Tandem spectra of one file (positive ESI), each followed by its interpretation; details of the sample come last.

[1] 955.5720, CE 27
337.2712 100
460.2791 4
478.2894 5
Ion formula probably C46H89N2O14P2+. Class: Glycerophospholipids. Confidence 0.66. Retention 2.5 min.
Assigned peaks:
337.2712 C21H37O3+
460.2791 C23H43NO6P+
478.2894 C23H45NO7P+

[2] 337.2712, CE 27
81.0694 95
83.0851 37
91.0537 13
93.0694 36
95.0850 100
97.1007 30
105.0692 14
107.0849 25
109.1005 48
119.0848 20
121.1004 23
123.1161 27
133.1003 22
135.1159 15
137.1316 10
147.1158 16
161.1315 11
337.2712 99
Tentatively the lipid MG 18:2 (C21H38O4, [M+H-H2O]+). Confidence 0.50. Retention 2.5 min.
Assigned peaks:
81.0694 C6H9+
83.0851 C6H11+
91.0537 C7H7+
93.0694 C7H9+
95.0850 C7H11+
97.1007 C7H13+
105.0692 C8H9+
107.0849 C8H11+
109.1005 C8H13+
119.0848 C9H11+
121.1004 C9H13+
123.1161 C9H15+
133.1003 C10H13+
135.1159 C10H15+
137.1316 C10H17+
147.1158 C11H15+
161.1315 C12H17+
337.2712 C21H37O3+ precursor

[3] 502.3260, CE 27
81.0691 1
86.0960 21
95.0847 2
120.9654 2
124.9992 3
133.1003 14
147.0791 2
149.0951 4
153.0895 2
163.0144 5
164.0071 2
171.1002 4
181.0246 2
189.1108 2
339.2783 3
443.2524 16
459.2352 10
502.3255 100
Probably LPC 18:2, C26H50NO7P, as [M+H-H2O]+. Confidence 0.70. Retention 2.5 min.
Assigned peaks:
81.0691 C6H9+
86.0960 C5H12N+
95.0847 C7H11+
124.9992 C2H6O4P+
133.1003 C10H13+
147.0791 C10H11O+
149.0951 C10H13O+
153.0895 C9H13O2+
163.0144 C5H8O4P+
171.1002 C9H15O3+
181.0246 C5H10O5P+
443.2524 C23H40O6P+ loss of C3H9N
502.3255 C26H49NO6P+ precursor

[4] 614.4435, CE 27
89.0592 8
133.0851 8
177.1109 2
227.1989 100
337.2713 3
[M+NH4]+ of C30H60O11; probably CCCCCCCCCCCC(=O)OCCOCCOCCOCCOCCOCCOCCOCCOCCO or a near isomer. Class: Fatty Acyls. Confidence 0.73. Retention 2.5 min.
Ranked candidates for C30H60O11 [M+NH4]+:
CCCCCCCCCCCC(=O)OCCOCCOCCOCCOCCOCCOCCOCCOCCO: 73%
something else: 27%
Assigned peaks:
89.0592 C4H9O2+
133.0851 C6H13O3+
227.1989 C14H27O2+

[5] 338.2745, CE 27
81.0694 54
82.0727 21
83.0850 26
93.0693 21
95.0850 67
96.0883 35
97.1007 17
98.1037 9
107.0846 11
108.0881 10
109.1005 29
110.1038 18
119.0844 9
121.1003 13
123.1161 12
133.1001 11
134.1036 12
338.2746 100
Tentatively the lipid MG 18:2 (C21H38O4, [M+H-H2O]+). What was isolated is the M+1 isotope of that ion. Confidence 0.57. Retention 2.5 min.

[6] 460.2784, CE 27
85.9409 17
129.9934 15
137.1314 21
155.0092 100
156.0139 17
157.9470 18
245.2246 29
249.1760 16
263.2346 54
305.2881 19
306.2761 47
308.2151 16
Ion formula probably C19H42NO11+. Possibly formed in the source. Retention 2.5 min.

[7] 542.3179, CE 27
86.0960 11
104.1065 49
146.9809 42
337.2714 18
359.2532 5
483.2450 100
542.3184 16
Ion C26H50NNaO7P+, likely [M+Na]+ of C26H50NO7P; structure open. Class: Glycerophospholipids. Confidence 0.97. Retention 2.5 min.
Assigned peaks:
86.0960 C5H12N+
104.1065 C5H14NO+
146.9809 C2H5NaO4P+
359.2532 C21H36NaO3+
483.2450 C23H41NaO7P+ loss of C3H9N
542.3184 C26H50NNaO7P+ precursor

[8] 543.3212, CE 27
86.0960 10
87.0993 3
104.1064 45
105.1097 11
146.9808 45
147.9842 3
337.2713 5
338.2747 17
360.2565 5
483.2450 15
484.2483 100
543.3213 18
Ion formula probably C26H50NNaO7P+. What was isolated is the M+1 isotope of that ion. Retention 2.5 min.

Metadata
Sample origin: Helicoverpa armigera
Acquired on: Thermo Fusion Tribrid Orbitrap
This injection: treatment: artificial diet with rCanPI-7 protease inhibitor; medium: artificial diet; method: positive mode; time: late response (48 h); material: whole larvae; sample source: Late
Data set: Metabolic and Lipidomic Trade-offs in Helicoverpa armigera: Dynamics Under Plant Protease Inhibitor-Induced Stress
